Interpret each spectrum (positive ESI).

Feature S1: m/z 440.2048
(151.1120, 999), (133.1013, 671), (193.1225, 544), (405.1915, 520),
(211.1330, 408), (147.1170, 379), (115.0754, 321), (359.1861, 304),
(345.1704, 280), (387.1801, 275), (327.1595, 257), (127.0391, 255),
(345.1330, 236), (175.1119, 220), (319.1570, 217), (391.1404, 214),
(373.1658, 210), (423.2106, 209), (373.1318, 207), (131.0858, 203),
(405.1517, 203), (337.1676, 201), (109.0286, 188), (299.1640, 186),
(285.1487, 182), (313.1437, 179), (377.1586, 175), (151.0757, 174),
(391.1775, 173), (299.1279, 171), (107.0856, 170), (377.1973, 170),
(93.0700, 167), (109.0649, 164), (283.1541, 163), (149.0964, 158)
Low-mass fragments fit 151.1120 C10H15O+, 151.0757 C9H11O2+, 149.0964 C10H13O+, 147.1170 C11H15+, 127.0391 C6H7O3+, 115.0754 C6H11O2+, 109.0649 C7H9O+, 109.0286 C6H5O2+, 107.0856 C8H11+, 93.0700 C7H9+. Candidate ion formulas, none certain: C23H31NNaO6+ (score 0.16, explains 92%). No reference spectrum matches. Eluted at 429 s.

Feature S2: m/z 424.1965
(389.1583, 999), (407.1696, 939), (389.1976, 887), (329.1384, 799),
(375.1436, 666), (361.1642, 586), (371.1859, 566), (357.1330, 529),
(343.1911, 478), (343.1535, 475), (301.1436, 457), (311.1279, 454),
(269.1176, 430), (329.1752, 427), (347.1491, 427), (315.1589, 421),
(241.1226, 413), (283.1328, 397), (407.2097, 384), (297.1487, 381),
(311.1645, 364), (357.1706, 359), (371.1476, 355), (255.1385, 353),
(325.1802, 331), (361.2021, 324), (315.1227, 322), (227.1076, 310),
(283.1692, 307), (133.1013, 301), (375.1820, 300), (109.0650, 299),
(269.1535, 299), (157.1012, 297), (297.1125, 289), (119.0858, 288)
Likely formula C21H26O8 ([M+NH4]+, ion C21H30NO8+). (p = 0.92). Eluted at 433 s.
Peaks:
- m/z 407.1696 C21H27O8+ loss of NH3
- m/z 375.1436 C20H23O7+ loss of CH7NO
- m/z 361.1642 C20H25O6+ loss of CH5NO2
- m/z 357.1330 C20H21O6+ loss of CH9NO2
- m/z 347.1491 C19H23O6+ loss of C2H7NO2
- m/z 343.1535 C20H23O5+ loss of CH7NO3
- m/z 329.1752 C20H25O4+ loss of CH5NO4
- m/z 329.1384 C19H21O5+ loss of C2H9NO3
- m/z 315.1589 C19H23O4+ loss of C2H7NO4
- m/z 315.1227 C18H19O5+ loss of C3H11NO3
- m/z 311.1645 C20H23O3+ loss of CH7NO5
- m/z 311.1279 C19H19O4+ loss of C2H11NO4
- m/z 301.1436 C18H21O4+ loss of C3H9NO4
- m/z 297.1487 C19H21O3+ loss of C2H9NO5
- m/z 297.1125 C18H17O4+ loss of C3H13NO4
- m/z 283.1692 C19H23O2+ loss of C2H7NO6
- m/z 283.1328 C18H19O3+ loss of C3H11NO5
- m/z 269.1535 C18H21O2+ loss of C3H9NO6
- m/z 255.1385 C17H19O2+ loss of C4H11NO6
- m/z 241.1226 C16H17O2+ loss of C5H13NO6
- m/z 227.1076 C15H15O2+ loss of C6H15NO6
- m/z 157.1012 C12H13+
- m/z 119.0858 C9H11+
- m/z 109.0650 C7H9O+

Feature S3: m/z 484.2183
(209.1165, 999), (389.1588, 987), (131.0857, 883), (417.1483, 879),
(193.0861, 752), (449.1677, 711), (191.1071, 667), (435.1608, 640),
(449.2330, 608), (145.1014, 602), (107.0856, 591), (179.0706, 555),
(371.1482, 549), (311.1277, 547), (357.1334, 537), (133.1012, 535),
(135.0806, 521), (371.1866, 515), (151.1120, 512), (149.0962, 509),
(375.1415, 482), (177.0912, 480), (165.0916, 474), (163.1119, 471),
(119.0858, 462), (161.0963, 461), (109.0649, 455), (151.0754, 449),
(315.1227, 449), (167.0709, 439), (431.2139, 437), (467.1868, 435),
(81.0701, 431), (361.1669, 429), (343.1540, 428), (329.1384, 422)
Likely formula C23H30O10 ([M+NH4]+, ion C23H34NO10+). A better scan would help confirm this. (p = 0.91). Eluted at 433 s.
Peaks:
- m/z 389.1588 C21H25O7+ loss of C2H9NO3
- m/z 371.1866 C22H27O5+ loss of CH7NO5
- m/z 371.1482 C21H23O6+ loss of C2H11NO4
- m/z 357.1334 C20H21O6+ loss of C3H13NO4
- m/z 343.1540 C20H23O5+ loss of C3H11NO5
- m/z 209.1165 C12H17O3+
- m/z 193.0861 C11H13O3+
- m/z 191.1071 C12H15O2+
- m/z 179.0706 C10H11O3+
- m/z 177.0912 C11H13O2+
- m/z 167.0709 C9H11O3+
- m/z 165.0916 C10H13O2+
- m/z 163.1119 C11H15O+
- m/z 161.0963 C11H13O+
- m/z 151.1120 C10H15O+
- m/z 151.0754 C9H11O2+
- m/z 149.0962 C10H13O+
- m/z 145.1014 C11H13+
- m/z 135.0806 C9H11O+
- m/z 119.0858 C9H11+
- m/z 109.0649 C7H9O+
- m/z 107.0856 C8H11+
- m/z 81.0701 C6H9+

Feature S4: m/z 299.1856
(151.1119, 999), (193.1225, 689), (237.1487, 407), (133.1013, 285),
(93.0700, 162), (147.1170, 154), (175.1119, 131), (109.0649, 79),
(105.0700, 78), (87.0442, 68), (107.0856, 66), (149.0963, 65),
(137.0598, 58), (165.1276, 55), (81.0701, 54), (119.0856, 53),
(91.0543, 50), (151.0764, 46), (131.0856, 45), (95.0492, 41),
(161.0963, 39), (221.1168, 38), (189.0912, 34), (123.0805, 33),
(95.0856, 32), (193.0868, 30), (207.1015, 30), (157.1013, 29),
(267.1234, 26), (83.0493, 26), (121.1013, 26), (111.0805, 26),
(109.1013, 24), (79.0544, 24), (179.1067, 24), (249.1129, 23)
[M+H]+ of C16H26O5; a weak lead is CCC=CCC1C(=O)CCC1CC(=O)OCCOCCO or something close to it. (p = 0.51). Eluted at 434 s.
Structure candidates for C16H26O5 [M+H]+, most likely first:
- CCC=CCC1C(=O)CCC1CC(=O)OCCOCCO: 0.44
- not listed: 0.56
Peaks:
- m/z 237.1487 C14H21O3+ loss of C2H6O2
- m/z 193.1225 C12H17O2+ loss of C4H10O3
- m/z 165.1276 C11H17O+ loss of C5H10O4
- m/z 151.1119 C10H15O+ loss of C6H12O4
- m/z 151.0764 C9H11O2+ loss of C7H16O3
- m/z 149.0963 C10H13O+ loss of C6H14O4
- m/z 147.1170 C11H15+ loss of C5H12O5
- m/z 137.0598 C8H9O2+ loss of C8H18O3
- m/z 119.0856 C9H11+ loss of C7H16O5
- m/z 109.0649 C7H9O+ loss of C9H18O4
- m/z 107.0856 C8H11+ loss of C8H16O5
- m/z 105.0700 C8H9+ loss of C8H18O5
- m/z 95.0492 C6H7O+
- m/z 93.0700 C7H9+
- m/z 91.0543 C7H7+
- m/z 87.0442 C4H7O2+
- m/z 81.0701 C6H9+

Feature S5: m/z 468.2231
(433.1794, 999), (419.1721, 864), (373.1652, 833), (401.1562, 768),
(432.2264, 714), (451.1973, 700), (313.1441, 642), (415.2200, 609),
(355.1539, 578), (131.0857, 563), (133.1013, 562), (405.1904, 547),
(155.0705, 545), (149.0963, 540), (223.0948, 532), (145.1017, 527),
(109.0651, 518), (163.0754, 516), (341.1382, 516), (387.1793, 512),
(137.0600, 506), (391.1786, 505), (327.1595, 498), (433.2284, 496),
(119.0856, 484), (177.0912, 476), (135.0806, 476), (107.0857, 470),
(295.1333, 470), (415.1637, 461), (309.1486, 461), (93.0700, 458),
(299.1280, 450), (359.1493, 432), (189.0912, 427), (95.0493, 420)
Composition C23H34NO9+; not identified further. (p = 1.00). Eluted at 439 s.
Peaks:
- m/z 451.1973 C23H31O9+ loss of NH3
- m/z 415.2200 C20H33NO8+•
- m/z 405.1904 C22H29O7+ loss of CH5NO2
- m/z 373.1652 C21H25O6+ loss of C2H9NO3
- m/z 359.1493 C20H23O6+ loss of C3H11NO3
- m/z 355.1539 C21H23O5+ loss of C2H11NO4
- m/z 341.1382 C20H21O5+ loss of C3H13NO4
- m/z 327.1595 C20H23O4+ loss of C3H11NO5
- m/z 309.1486 C20H21O3+ loss of C3H13NO6
- m/z 189.0912 C12H13O2+
- m/z 177.0912 C11H13O2+
- m/z 163.0754 C10H11O2+
- m/z 155.0705 C8H11O3+
- m/z 149.0963 C10H13O+
- m/z 145.1017 C11H13+
- m/z 137.0600 C8H9O2+
- m/z 135.0806 C9H11O+
- m/z 119.0856 C9H11+
- m/z 109.0651 C7H9O+
- m/z 107.0857 C8H11+
- m/z 95.0493 C6H7O+
- m/z 93.0700 C7H9+

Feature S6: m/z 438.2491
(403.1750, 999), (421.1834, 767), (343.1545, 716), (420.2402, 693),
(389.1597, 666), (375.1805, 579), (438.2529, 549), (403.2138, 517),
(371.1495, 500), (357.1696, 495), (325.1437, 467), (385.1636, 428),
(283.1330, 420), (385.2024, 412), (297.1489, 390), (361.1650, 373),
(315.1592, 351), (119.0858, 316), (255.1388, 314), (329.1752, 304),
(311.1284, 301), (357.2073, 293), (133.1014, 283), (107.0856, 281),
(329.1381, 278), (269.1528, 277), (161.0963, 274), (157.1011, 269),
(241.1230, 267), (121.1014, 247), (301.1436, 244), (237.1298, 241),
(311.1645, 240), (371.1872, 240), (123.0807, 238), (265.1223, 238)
Low-mass fragments fit 157.1011 C12H13+, 123.0807 C8H11O+, 121.1014 C9H13+, 119.0858 C9H11+, 107.0856 C8H11+. No formula scored well. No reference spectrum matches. Eluted at 445 s.

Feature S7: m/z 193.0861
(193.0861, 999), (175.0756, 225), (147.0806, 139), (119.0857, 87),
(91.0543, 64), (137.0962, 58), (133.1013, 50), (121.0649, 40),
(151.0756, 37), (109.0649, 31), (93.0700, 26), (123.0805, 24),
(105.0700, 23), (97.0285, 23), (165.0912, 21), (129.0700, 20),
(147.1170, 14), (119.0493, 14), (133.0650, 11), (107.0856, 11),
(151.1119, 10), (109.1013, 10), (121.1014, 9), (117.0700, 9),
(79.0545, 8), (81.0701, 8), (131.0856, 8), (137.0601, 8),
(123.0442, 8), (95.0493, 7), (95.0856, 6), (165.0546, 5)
Composition C11H13O3+; not identified further. A better scan would help confirm this. (p = 0.98). Eluted at 448 s.
Peaks:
- m/z 193.0861 C11H13O3+ precursor
- m/z 175.0756 C11H11O2+ loss of H2O
- m/z 165.0912 C10H13O2+ loss of CO
- m/z 151.0756 C9H11O2+ loss of C2H2O
- m/z 147.0806 C10H11O+ loss of CH2O2
- m/z 137.0962 C9H13O+ loss of C2O2
- m/z 133.0650 C9H9O+ loss of C2H4O2
- m/z 129.0700 C10H9+ loss of CH2O2 + H2O
- m/z 123.0805 C8H11O+ loss of C3H2O2
- m/z 121.1014 C9H13+ loss of C2O3
- m/z 121.0649 C8H9O+ loss of C3H4O2
- m/z 119.0857 C9H11+ loss of C2H2O3
- m/z 119.0493 C8H7O+ loss of C3H6O2
- m/z 109.1013 C8H13+ loss of C3O3
- m/z 109.0649 C7H9O+ loss of C4H4O2
- m/z 107.0856 C8H11+ loss of C3H2O3
- m/z 105.0700 C8H9+ loss of C3H4O3
- m/z 97.0285 C5H5O2+ loss of C6H8O
- m/z 93.0700 C7H9+ loss of C4H4O3
- m/z 91.0543 C7H7+ loss of C4H6O3

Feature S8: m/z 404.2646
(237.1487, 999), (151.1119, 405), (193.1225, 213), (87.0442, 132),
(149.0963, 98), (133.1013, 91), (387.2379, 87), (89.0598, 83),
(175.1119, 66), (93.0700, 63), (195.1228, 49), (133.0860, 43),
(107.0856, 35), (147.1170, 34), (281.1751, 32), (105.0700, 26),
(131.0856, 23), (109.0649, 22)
Likely formula C20H34O7 ([M+NH4]+, ion C20H38NO7+). Some main peaks are unassigned, so the spectrum may be mixed. Eluted at 449 s.

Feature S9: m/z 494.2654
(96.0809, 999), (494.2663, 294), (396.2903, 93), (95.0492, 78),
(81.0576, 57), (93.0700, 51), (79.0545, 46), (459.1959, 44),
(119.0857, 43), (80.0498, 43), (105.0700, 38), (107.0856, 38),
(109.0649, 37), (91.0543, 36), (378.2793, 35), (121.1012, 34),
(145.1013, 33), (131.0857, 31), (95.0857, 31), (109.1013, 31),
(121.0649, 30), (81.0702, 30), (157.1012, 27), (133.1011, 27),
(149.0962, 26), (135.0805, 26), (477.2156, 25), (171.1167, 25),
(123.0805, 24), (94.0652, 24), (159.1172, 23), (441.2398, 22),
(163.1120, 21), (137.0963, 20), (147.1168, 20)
Candidate ion formulas, none certain: C28H36N3O5+ (score 0.52, explains 90%). The first would be C28H35N3O5 as [M+H]+. Assuming C28H36N3O5+: peaks explained: 119.0857 C9H11+, 96.0809 C6H10N+, 95.0492 C6H7O+, 93.0700 C7H9+, 80.0498 C5H6N+, 79.0545 C6H7+. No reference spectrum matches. Eluted at 452 s.

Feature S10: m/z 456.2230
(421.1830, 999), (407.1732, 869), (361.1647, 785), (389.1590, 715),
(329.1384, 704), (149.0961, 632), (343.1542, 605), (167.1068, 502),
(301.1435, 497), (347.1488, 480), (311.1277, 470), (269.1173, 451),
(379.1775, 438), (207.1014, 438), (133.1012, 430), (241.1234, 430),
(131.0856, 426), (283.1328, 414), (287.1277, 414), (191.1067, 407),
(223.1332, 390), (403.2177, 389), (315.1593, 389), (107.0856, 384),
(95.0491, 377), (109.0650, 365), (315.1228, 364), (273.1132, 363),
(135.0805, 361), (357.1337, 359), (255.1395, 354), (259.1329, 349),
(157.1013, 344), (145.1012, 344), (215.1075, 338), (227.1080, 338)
Likely formula C22H30O9 ([M+NH4]+, ion C22H34NO9+). (p = 0.94). Eluted at 456 s.
Peaks:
- m/z 389.1590 C21H25O7+ loss of CH9NO2
- m/z 361.1647 C20H25O6+ loss of C2H9NO3
- m/z 357.1337 C20H21O6+ loss of C2H13NO3
- m/z 347.1488 C19H23O6+ loss of C3H11NO3
- m/z 343.1542 C20H23O5+ loss of C2H11NO4
- m/z 329.1384 C19H21O5+ loss of C3H13NO4
- m/z 315.1593 C19H23O4+ loss of C3H11NO5
- m/z 311.1277 C19H19O4+ loss of C3H15NO5
- m/z 259.1329 C16H19O3+ loss of C6H15NO6
- m/z 241.1234 C16H17O2+
- m/z 223.1332 C13H19O3+
- m/z 215.1075 C14H15O2+
- m/z 207.1014 C12H15O3+
- m/z 191.1067 C12H15O2+
- m/z 167.1068 C10H15O2+
- m/z 157.1013 C12H13+
- m/z 149.0961 C10H13O+
- m/z 145.1012 C11H13+
- m/z 135.0805 C9H11O+
- m/z 109.0650 C7H9O+
- m/z 107.0856 C8H11+
- m/z 95.0491 C6H7O+

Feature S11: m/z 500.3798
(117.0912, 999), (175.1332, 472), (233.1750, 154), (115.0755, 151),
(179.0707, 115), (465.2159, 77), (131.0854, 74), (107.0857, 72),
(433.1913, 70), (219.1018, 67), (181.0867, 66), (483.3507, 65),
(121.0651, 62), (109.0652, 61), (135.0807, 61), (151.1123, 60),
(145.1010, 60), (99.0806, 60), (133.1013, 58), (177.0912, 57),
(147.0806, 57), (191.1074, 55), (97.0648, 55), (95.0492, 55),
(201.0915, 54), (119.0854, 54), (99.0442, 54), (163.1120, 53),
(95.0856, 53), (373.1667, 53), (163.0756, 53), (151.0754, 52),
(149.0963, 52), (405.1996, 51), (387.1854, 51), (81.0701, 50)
[M+NH4]+ of C24H50O9; probably PPG (8), CC(O)COC(C)COC(C)COC(C)COC(C)COC(C)COC(C)COC(C)CO or a near isomer. (p = 0.79). Eluted at 457 s.
Structure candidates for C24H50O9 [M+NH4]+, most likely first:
- PPG (8), CC(O)COC(C)COC(C)COC(C)COC(C)COC(C)COC(C)COC(C)CO: 0.21
- not listed: 0.79
Peaks:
- m/z 233.1750 C12H25O4+
- m/z 219.1018 C13H15O3+
- m/z 201.0915 C13H13O2+
- m/z 191.1074 C12H15O2+
- m/z 181.0867 C10H13O3+
- m/z 179.0707 C10H11O3+
- m/z 177.0912 C11H13O2+
- m/z 175.1332 C9H19O3+
- m/z 163.1120 C11H15O+
- m/z 163.0756 C10H11O2+
- m/z 151.1123 C10H15O+
- m/z 151.0754 C9H11O2+
- m/z 149.0963 C10H13O+
- m/z 147.0806 C10H11O+
- m/z 145.1010 C11H13+
- m/z 135.0807 C9H11O+
- m/z 121.0651 C8H9O+
- m/z 119.0854 C9H11+
- m/z 117.0912 C6H13O2+
- m/z 115.0755 C6H11O2+
- m/z 109.0652 C7H9O+
- m/z 107.0857 C8H11+
- m/z 99.0806 C6H11O+
- m/z 99.0442 C5H7O2+
- m/z 97.0648 C6H9O+
- m/z 95.0856 C7H11+
- m/z 95.0492 C6H7O+
- m/z 81.0701 C6H9+

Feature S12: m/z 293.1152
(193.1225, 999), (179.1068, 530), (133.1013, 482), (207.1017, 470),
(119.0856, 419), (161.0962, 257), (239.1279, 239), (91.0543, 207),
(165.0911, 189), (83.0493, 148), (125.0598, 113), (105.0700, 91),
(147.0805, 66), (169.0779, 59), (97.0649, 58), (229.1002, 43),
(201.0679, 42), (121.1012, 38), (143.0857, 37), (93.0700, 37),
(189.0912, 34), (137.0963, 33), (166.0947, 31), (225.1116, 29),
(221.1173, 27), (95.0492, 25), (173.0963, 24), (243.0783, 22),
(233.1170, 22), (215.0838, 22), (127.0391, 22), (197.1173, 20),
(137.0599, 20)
Tentative composition C13H22ClO5+. (p = 0.75). Eluted at 458 s.
Peaks:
- m/z 239.1279 C13H19O4+ loss of H3ClO
- m/z 207.1017 C12H15O3+ loss of CH7ClO2
- m/z 201.0679 C10H14ClO2+ loss of C3H8O3
- m/z 193.1225 C12H17O2+ loss of CH5ClO3
- m/z 179.1068 C11H15O2+ loss of C2H7ClO3
- m/z 169.0779 C10H14Cl+ loss of C3H8O5
- m/z 165.0911 C10H13O2+ loss of C3H9ClO3
- m/z 161.0962 C11H13O+ loss of C2H9ClO4
- m/z 147.0805 C10H11O+ loss of C3H11ClO4
- m/z 125.0598 C7H9O2+ loss of C6H13ClO3
- m/z 119.0856 C9H11+ loss of C4H11ClO5
- m/z 105.0700 C8H9+ loss of C5H13ClO5
- m/z 97.0649 C6H9O+ loss of C7H13ClO4
- m/z 91.0543 C7H7+
- m/z 83.0493 C5H7O+

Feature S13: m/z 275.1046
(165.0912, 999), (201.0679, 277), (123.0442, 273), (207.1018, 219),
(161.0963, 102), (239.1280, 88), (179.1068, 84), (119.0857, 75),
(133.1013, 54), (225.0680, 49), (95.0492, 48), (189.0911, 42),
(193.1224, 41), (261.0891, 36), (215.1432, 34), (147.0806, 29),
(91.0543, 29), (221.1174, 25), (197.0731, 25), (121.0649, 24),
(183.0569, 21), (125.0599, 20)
Likely formula C13H19ClO4 ([M+H]+, ion C13H20ClO4+). (p = 0.85). Eluted at 459 s.
Peaks:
- m/z 239.1280 C13H19O4+ loss of HCl
- m/z 225.0680 C12H14ClO2+ loss of CH6O2
- m/z 207.1018 C12H15O3+ loss of CH5ClO
- m/z 201.0679 C10H14ClO2+ loss of C3H6O2
- m/z 193.1224 C12H17O2+ loss of CH3ClO2
- m/z 189.0911 C12H13O2+ loss of CH7ClO2
- m/z 179.1068 C11H15O2+ loss of C2H5ClO2
- m/z 165.0912 C10H13O2+ loss of C3H7ClO2
- m/z 161.0963 C11H13O+ loss of C2H7ClO3
- m/z 123.0442 C7H7O2+ loss of C6H13ClO2
- m/z 119.0857 C9H11+ loss of C4H9ClO4
- m/z 95.0492 C6H7O+ loss of C7H13ClO3

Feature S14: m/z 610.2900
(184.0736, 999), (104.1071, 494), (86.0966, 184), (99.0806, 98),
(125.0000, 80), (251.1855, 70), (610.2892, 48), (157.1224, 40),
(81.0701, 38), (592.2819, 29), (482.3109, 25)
Candidate ion formulas, none certain: C27H50NO10P2+ (score 0.56, explains 100%); C32H46NNaO7P+ (score 0.16, explains 100%). The first would be C27H49NO10P2 as [M+H]+. Assuming C27H50NO10P2+: assigned ions: 251.1855 C12H27O5+, 184.0736 C5H15NO4P+, 125.0000 C2H6O4P+, 104.1071 C5H14NO+, 99.0806 C6H11O+, 86.0966 C5H12N+. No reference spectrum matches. Eluted at 464 s.

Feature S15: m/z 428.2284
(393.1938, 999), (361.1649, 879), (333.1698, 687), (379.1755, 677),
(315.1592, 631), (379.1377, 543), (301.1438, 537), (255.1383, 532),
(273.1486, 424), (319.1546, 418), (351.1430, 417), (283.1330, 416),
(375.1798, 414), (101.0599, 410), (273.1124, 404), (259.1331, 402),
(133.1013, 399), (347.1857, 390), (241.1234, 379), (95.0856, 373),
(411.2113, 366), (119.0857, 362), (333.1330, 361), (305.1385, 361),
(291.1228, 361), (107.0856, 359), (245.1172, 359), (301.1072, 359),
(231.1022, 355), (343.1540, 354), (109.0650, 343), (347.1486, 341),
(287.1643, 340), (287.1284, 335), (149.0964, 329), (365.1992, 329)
Likely formula C21H30O8 ([M+NH4]+, ion C21H34NO8+). (p = 0.95). Eluted at 469 s.
Peaks:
- m/z 379.1755 C20H27O7+ loss of CH7NO
- m/z 375.1798 C21H27O6+ loss of 2 H2O + NH3
- m/z 361.1649 C20H25O6+ loss of CH9NO2
- m/z 347.1857 C20H27O5+ loss of CH7NO3
- m/z 347.1486 C19H23O6+ loss of C2H11NO2
- m/z 343.1540 C20H23O5+ loss of CH11NO3
- m/z 333.1698 C19H25O5+ loss of C2H9NO3
- m/z 333.1330 C18H21O6+ loss of C3H13NO2
- m/z 319.1546 C18H23O5+ loss of C3H11NO3
- m/z 315.1592 C19H23O4+ loss of C2H11NO4
- m/z 301.1438 C18H21O4+ loss of C3H13NO4
- m/z 287.1643 C18H23O3+ loss of C3H11NO5
- m/z 283.1330 C18H19O3+ loss of C3H15NO5
- m/z 231.1022 C14H15O3+ loss of C7H19NO5
- m/z 149.0964 C10H13O+
- m/z 119.0857 C9H11+
- m/z 109.0650 C7H9O+
- m/z 107.0856 C8H11+
- m/z 101.0599 C5H9O2+
- m/z 95.0856 C7H11+

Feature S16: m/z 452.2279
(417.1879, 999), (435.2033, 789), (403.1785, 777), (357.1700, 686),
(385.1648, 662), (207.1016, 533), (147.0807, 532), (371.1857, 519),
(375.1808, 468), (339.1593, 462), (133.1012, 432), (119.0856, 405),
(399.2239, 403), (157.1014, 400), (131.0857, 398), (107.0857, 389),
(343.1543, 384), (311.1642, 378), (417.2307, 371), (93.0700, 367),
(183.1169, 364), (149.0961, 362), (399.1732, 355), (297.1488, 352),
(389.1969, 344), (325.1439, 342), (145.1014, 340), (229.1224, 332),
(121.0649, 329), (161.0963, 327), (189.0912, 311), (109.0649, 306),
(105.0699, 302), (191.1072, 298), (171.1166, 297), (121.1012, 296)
Likely formula C23H30O8 ([M+NH4]+, ion C23H34NO8+). (p = 0.94). Eluted at 470 s.
Peaks:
- m/z 389.1969 C22H29O6+ loss of CH5NO2
- m/z 385.1648 C22H25O6+ loss of CH9NO2
- m/z 375.1808 C21H27O6+ loss of C2H7NO2
- m/z 371.1857 C22H27O5+ loss of CH7NO3
- m/z 357.1700 C21H25O5+ loss of C2H9NO3
- m/z 343.1543 C20H23O5+ loss of C3H11NO3
- m/z 339.1593 C21H23O4+ loss of C2H11NO4
- m/z 325.1439 C20H21O4+ loss of C3H13NO4
- m/z 311.1642 C20H23O3+ loss of C3H11NO5
- m/z 229.1224 C15H17O2+
- m/z 207.1016 C12H15O3+
- m/z 191.1072 C12H15O2+
- m/z 189.0912 C12H13O2+
- m/z 183.1169 C14H15+
- m/z 171.1166 C13H15+
- m/z 161.0963 C11H13O+
- m/z 157.1014 C12H13+
- m/z 149.0961 C10H13O+
- m/z 147.0807 C10H11O+
- m/z 145.1014 C11H13+
- m/z 121.1012 C9H13+
- m/z 121.0649 C8H9O+
- m/z 119.0856 C9H11+
- m/z 109.0649 C7H9O+
- m/z 107.0857 C8H11+
- m/z 105.0699 C8H9+
- m/z 93.0700 C7H9+

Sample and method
Source given for the study: Ocean Environmental Samples
Acquired on: Q Exactive
Study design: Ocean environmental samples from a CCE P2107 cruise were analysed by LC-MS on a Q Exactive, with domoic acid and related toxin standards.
Setting: ocean, CCE P2107 cruise
Method: Q Exactive
Title: 220420 CCEP2107JA EnvMetabOrbi
